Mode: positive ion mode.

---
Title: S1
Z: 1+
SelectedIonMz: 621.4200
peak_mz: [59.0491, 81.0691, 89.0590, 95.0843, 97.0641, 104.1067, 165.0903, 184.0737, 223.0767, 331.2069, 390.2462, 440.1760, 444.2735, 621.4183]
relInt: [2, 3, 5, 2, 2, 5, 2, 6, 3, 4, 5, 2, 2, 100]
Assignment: Fragments with one fitting formula: 104.1067 C5H14NO+, 89.0590 C4H9O2+, 81.0691 C6H9+, 59.0491 C3H7O+. Commonly read as 104.1067 (choline), 89.0590 (polyethylene glycol unit), though other structures fit. tR 56 s.

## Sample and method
Sample origin: Tunicata
Instrument: 6545 Q-TOF LC/MS
Preparation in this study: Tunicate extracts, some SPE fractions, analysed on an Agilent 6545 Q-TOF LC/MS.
Material: tunicate
Method: Agilent 6545 Q-TOF LC/MS
Project: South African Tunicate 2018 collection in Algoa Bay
